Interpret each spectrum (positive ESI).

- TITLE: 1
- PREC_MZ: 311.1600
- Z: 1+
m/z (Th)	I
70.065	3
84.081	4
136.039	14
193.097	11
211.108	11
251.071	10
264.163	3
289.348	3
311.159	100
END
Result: Candidate ion formulas, none certain: C15H23N2O5+, score 0.77. If right, neutral C15H22N2O5, [M+H]+. Under C15H23N2O5+: fragments: 211.108 C10H15N2O3+, 193.097 C10H13N2O2+, 136.039 C7H6NO2+, 84.081 C5H10N+, 70.065 C4H8N+. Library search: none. Observed at 2.3 min.

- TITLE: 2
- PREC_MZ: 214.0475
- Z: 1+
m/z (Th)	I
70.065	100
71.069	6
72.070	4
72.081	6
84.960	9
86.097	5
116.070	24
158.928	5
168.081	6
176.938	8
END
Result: Best ion formula, uncertain: C10H9NNaO3+. This ion alone may not settle the call. Observed at 2.3 min.

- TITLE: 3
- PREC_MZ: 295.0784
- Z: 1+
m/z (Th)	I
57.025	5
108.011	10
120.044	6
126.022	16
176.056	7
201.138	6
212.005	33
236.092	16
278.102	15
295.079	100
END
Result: Best ion formula, uncertain: C12H16NaO7+. This ion alone may not settle the call. Observed at 2.3 min.

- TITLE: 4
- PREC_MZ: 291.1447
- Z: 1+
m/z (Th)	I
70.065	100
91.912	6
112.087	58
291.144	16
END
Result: Best ion formula, uncertain: C14H19N4O3+. A better scan would help confirm this. Observed at 2.4 min.
Peak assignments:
- 291.144 precursor
- 112.087 C5H10N3+
- 70.065 C4H8N+

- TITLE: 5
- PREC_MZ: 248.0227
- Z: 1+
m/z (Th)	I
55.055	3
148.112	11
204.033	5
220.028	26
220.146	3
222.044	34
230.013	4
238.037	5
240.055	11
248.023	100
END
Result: Likely calcium adduct ion: CaC10H10NO4+. Observed at 2.4 min.

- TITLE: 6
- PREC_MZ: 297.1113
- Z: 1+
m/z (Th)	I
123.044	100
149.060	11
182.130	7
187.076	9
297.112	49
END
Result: Best ion formula, uncertain: C18H17O4+. Observed at 2.4 min.
Peak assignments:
- 297.112 precursor
- 187.076 C12H11O2+
- 149.060 C9H9O2+
- 123.044 C7H7O2+

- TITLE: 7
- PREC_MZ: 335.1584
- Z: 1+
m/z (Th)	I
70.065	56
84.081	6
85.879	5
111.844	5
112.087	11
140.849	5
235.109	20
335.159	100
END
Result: Best ion formula, uncertain: C17H23N2O5+. A better scan would help confirm this. Observed at 2.4 min.
Peak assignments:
- 335.159 precursor
- 235.109 C12H15N2O3+
- 84.081 C5H10N+
- 70.065 C4H8N+

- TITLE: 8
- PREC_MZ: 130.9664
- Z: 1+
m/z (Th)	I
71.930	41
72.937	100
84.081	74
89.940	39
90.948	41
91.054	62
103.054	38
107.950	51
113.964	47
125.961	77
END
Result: Likely inorganic or metal-containing ion. Observed at 2.4 min.

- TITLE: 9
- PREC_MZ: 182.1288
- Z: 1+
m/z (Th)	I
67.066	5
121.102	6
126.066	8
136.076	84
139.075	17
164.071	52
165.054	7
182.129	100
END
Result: Best ion formula, uncertain: C9H16N3O+. Observed at 2.4 min.
Peak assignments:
- 182.129 precursor
- 139.075 C6H9N3O+•
- 136.076 C8H10NO+
- 126.066 C5H8N3O+

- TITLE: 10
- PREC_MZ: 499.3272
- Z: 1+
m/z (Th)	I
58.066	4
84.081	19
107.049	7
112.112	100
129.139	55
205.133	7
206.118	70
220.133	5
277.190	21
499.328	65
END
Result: Tentatively O=C(CCc1ccccc1O)NCCCNCCCCNCCCNC(=O)CCc1ccccc1O or a related isomer (C28H42N4O4, [M+H]+). Class: Phenols. Observed at 2.5 min.
Peak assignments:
- 499.328 precursor
- 277.190 C16H25N2O2+
- 220.133 C13H18NO2+
- 206.118 C12H16NO2+
- 205.133 C12H17N2O+
- 129.139 C7H17N2+
- 112.112 C7H14N+
- 107.049 C7H7O+
- 84.081 C5H10N+
- 58.066 C3H8N+
Chance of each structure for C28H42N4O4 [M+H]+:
- O=C(CCc1ccccc1O)NCCCNCCCCNCCCNC(=O)CCc1ccccc1O, p=0.17
- NCCCNCCCCN(CCCNC(=O)CCc1ccc(O)cc1)C(=O)CCc1ccc(O)cc1 (in silico), p=0.07
- O=C(CCc1ccc(O)cc1)NCCCNCCCCNCCCNC(=O)CCc1ccc(O)cc1, p=0.04
- something else, p=0.72

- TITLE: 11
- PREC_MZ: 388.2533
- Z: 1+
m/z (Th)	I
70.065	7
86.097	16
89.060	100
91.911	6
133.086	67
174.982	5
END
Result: Likely Octaethylene glycol, OCCOCCOCCOCCOCCOCCOCCOCCO (C16H34O9, [M+NH4]+). Class: Organooxygen compounds. Observed at 2.5 min.
Peak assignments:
- 133.086 C6H13O3+ (piece *CCOCCOCCO)
- 89.060 C4H9O2+ (piece *CCOCCO)
Chance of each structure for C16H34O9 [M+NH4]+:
- Octaethylene glycol, OCCOCCOCCOCCOCCOCCOCCOCCO, p=0.88
- something else, p=0.12

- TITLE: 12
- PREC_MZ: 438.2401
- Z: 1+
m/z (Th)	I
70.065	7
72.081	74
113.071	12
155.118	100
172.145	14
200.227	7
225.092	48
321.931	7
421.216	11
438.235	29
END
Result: Likely Lunarine, O=C1CCC23C=CC(=O)NCCCCNCCCNC(=O)C=Cc4ccc(c2c4)OC3C1 (C25H31N3O4, [M+H]+). Observed at 2.5 min.
Peak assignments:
- 438.235 precursor
- 225.092 C15H13O2+
- 172.145 C8H18N3O+
- 155.118 C8H15N2O+
- 113.071 C5H9N2O+
- 72.081 C4H10N+
- 70.065 C4H8N+
Chance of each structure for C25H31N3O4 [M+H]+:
- Lunarine, O=C1CCC23C=CC(=O)NCCCCNCCCNC(=O)C=Cc4ccc(c2c4)OC3C1, p=0.72
- O=C1CCC23C=CC(=O)NCCCNCCCCNC(=O)C=Cc4ccc(c2c4)OC3C1, p=0.04
- something else, p=0.24

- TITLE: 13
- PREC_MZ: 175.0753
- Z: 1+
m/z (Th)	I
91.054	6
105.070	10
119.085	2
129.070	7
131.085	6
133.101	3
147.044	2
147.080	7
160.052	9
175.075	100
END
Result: Precursor loses CO to 147.080, C2H4 to 147.044, CO2 to 131.085, CH2O2 to 129.070. By mass alone: 131.085 C10H11+, 129.070 C10H9+, 119.085 C9H11+, 105.070 C8H9+, 91.054 C7H7+. Often a marker: 91.054 (benzyl or tropylium); isomers are possible. Formula: undetermined. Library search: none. Observed at 2.5 min.

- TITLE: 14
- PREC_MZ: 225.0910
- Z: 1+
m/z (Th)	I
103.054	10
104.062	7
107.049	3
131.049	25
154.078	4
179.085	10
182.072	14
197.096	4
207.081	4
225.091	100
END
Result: Precursor loses H2O to 207.081, CO to 197.096, CH2O2 to 179.085. By mass alone: 103.054 C8H7+. Formula: undetermined. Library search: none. Observed at 2.5 min.

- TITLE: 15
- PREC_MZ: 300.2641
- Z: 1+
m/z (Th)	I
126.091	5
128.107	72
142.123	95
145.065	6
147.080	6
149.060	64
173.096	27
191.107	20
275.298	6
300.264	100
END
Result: Best ion formula, uncertain: C16H34N3O2+. A better scan would help confirm this. Observed at 2.6 min.
Peak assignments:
- 300.264 precursor
- 149.060 C9H9O2+
- 147.080 C10H11O+
- 145.065 C10H9O+
- 142.123 C8H16NO+
- 128.107 C7H14NO+
- 126.091 C7H12NO+

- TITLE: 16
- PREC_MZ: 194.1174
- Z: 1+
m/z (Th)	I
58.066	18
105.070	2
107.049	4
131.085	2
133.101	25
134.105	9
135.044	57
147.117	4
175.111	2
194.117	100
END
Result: Tentatively (4-carboxyphenyl)methyl-trimethylazanium, C[N+](C)(C)Cc1ccc(C(=O)O)cc1 (C11H16NO2, [M]+). Observed at 2.6 min.
Peak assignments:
- 194.117 precursor
- 135.044 C8H7O2+
- 133.101 C10H13+
- 107.049 C7H7O+
- 58.066 C3H8N+
Chance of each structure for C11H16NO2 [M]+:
- (4-carboxyphenyl)methyl-trimethylazanium, C[N+](C)(C)Cc1ccc(C(=O)O)cc1, p=0.54
- (3-carboxyphenyl)methyl-trimethylazanium, C[N+](C)(C)Cc1cccc(C(=O)O)c1, p=0.06
- something else, p=0.40

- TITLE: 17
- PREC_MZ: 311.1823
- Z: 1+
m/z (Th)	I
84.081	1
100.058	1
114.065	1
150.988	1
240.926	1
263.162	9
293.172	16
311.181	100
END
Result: Best ion formula, uncertain: C15H28NaO5+. Observed at 2.6 min.
Peak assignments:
- 311.181 precursor
- 293.172 C15H26NaO4+
- 263.162 C14H24NaO3+

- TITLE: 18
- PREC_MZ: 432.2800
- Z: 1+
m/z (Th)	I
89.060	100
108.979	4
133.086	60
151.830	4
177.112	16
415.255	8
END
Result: Likely Nonaethylene glycol, OCCOCCOCCOCCOCCOCCOCCOCCOCCO (C18H38O10, [M+NH4]+). Observed at 2.6 min.
Peak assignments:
- 415.255 C18H39O10+
- 177.112 C8H17O4+ (piece *CCOCCOCCOCCO)
- 133.086 C6H13O3+ (piece *CCOCCOCCO)
- 89.060 C4H9O2+ (piece *CCOCCO)
Chance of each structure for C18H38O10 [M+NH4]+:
- Nonaethylene glycol, OCCOCCOCCOCCOCCOCCOCCOCCOCCO, p=0.87
- something else, p=0.13

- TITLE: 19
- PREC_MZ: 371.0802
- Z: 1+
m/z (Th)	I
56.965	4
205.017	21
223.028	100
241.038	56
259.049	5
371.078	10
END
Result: Likely metal adduct ion. Observed at 2.7 min.

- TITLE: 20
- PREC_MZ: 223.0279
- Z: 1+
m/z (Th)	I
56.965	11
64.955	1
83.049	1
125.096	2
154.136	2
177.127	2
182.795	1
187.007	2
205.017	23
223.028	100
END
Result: Likely calcium adduct ion: CaC9H11O4+. Observed at 2.7 min.

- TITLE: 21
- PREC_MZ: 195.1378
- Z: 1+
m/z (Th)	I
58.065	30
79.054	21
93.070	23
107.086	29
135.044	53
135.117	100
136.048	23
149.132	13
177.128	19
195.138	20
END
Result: Ion C12H19O2+, likely [M+H]+ of C12H18O2; structure open. Observed at 2.7 min.
Peak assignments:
- 195.138 precursor
- 177.128 C12H17O+
- 149.132 C11H17+
- 135.117 C10H15+
- 107.086 C8H11+
- 93.070 C7H9+
- 79.054 C6H7+
Chance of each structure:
- C=C(C)C1CC=C(C)C(OC(C)=O)C1 as [M+H]+, p=0.34
- cucurbic acid, CCC=CCC1C(O)CCC1CC(=O)O as [M+H-H2O]+, p=0.04
- something else, p=0.62

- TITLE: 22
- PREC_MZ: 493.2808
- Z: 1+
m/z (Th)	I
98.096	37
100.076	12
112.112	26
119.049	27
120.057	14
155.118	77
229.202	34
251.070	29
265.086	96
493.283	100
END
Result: Tentatively O=C1C2c3cc(ccc3OC2c2ccc(O)cc2)C2CC(O)=NCCCN1CCCCNCCCN2 or a related isomer (C28H36N4O4, [M+H]+). Class: 2-arylbenzofuran flavonoids. Observed at 2.7 min.
Peak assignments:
- 493.283 precursor
- 265.086 C17H13O3+
- 251.070 C16H11O3+
- 229.202 C11H25N4O+
- 155.118 C8H15N2O+
- 120.057 C8H8O+•
- 119.049 C8H7O+
- 112.112 C7H14N+
- 100.076 C5H10NO+
- 98.096 C6H12N+
Chance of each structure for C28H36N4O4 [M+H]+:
- O=C1C2c3cc(ccc3OC2c2ccc(O)cc2)C2CC(O)=NCCCN1CCCCNCCCN2, p=0.35
- O=C1CC2NCCCNCCCCN(CCCN1)C(=O)C=Cc1ccc(O)c(c1)Oc1ccc2cc1, p=0.12
- O=C1CC2NCCCNCCCCN(CCCN1)C(=O)C1c3c(cccc32)OC1c1ccc(O)cc1, p=0.11
- O=C1CC2NCCCCNCCCN(CCCN1)C(=O)C1c3cc2ccc3OC1c1ccc(O)cc1, p=0.06
- something else, p=0.36

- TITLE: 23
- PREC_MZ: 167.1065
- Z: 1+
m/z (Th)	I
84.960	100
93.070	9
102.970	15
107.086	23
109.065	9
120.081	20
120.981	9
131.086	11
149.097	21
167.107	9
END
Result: Precursor loses H2O to 149.097, 2 H2O to 131.086, C2H4O2 to 107.086. By mass alone: 149.097 C10H13O+, 120.081 C8H10N+, 109.065 C7H9O+, 107.086 C8H11+, 93.070 C7H9+. Often a marker: 120.081 (phenylalanine immonium); isomers are possible. Formula: undetermined. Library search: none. Observed at 2.7 min.

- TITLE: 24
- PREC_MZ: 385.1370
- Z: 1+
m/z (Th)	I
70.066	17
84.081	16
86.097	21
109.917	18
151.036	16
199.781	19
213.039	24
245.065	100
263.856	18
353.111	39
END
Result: Precursor loses CH4O to 353.111. By mass alone: 86.097 C5H12N+, 84.081 C5H10N+, 70.066 C4H8N+. Often a marker: 86.097 (leucine or isoleucine immonium), 84.081 (lysine or pipecolate immonium), 70.066 (proline immonium); isomers are possible. Candidate ion formulas, none certain: C18H22N2NaO6+, score 0.25; C15H26KN2O7+, score 0.10. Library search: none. Observed at 2.7 min.

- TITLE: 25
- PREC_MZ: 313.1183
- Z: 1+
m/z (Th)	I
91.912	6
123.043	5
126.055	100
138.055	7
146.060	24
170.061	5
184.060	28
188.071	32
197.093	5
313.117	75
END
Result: Ion C17H17N2O4+, likely [M+H]+ of C17H16N2O4; structure open. A better scan would help confirm this. Observed at 2.7 min.
Peak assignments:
- 313.117 precursor
- 197.093 C9H13N2O3+
- 188.071 C11H10NO2+
- 184.060 C8H10NO4+
- 170.061 C11H8NO+
- 146.060 C9H8NO+
- 138.055 C7H8NO2+
- 126.055 C6H8NO2+
- 123.043 C7H7O2+
Chance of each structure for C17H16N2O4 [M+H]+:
- Calipyridone C, Cc1cc(O)cc(=O)n1C(Cc1c[nH]c2ccccc12)C(=O)O, p=0.45
- 2-(2,6-dihydroxyanilino)-3-(1H-indol-3-yl)propanoic acid, O=C(O)C(Cc1c[nH]c2ccccc12)Nc1c(O)cccc1O, p=0.03
- something else, p=0.52

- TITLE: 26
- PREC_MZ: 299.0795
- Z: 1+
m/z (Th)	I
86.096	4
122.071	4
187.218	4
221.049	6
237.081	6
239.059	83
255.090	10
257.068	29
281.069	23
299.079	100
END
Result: Likely metal adduct ion. Observed at 2.8 min.

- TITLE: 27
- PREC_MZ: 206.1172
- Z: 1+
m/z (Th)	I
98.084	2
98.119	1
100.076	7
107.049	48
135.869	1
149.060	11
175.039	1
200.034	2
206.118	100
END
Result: Ion C12H16NO2+, likely [M+H]+ of C12H15NO2; structure open. Observed at 2.8 min.
Peak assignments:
- 206.118 precursor
- 149.060 C9H9O2+
- 107.049 C7H7O+
- 100.076 C5H10NO+
Chance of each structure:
- N-cyclopropyl-3-(4-hydroxyphenyl)propanamide, O=C(CCc1ccc(O)cc1)NC1CC1 as [M+H]+, p=0.25
- O=C(CCc1ccc(O)cc1)NCCCO as [M+H-H2O]+ (in silico), p=0.03
- something else, p=0.72

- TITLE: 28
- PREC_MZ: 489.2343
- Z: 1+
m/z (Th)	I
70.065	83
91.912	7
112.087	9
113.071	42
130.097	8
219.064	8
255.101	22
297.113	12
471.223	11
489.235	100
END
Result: Best ion formula, uncertain: C24H33N4O7+. A better scan would help confirm this. Observed at 2.8 min.
Peak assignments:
- 489.235 precursor
- 471.223 C24H31N4O6+
- 297.113 C18H17O4+
- 255.101 C16H15O3+
- 130.097 C5H12N3O+
- 113.071 C5H9N2O+
- 112.087 C5H10N3+
- 70.065 C4H8N+

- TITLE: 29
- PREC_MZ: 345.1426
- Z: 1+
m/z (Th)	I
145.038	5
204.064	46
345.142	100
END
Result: Best ion formula, uncertain: C16H22N2NaO5+. A better scan would help confirm this. Observed at 2.9 min.
Peak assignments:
- 345.142 precursor
- 204.064 C9H11NNaO3+

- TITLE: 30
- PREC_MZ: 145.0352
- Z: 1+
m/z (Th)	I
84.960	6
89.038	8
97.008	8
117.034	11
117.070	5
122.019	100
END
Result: Formula: undetermined. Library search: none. Observed at 2.9 min.

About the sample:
Source: Mus musculus
Mass spectrometer: Q Exactive
Preparation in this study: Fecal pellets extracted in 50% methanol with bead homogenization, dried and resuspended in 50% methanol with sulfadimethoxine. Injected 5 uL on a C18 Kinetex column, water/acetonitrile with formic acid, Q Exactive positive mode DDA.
Setting: chronic disruption of rhythms
Social defeat: SHC
Strain: C57BL/6N
Latitude and longitude as deposited: 40.10 N, 107.25 W
Treatment: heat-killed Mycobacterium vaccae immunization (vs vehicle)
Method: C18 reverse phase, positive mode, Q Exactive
Time: day -1
Material: feces
Title: ONR Primary - Stool
Tags: GNPS, stool, sleep, metabolomics
MassIVE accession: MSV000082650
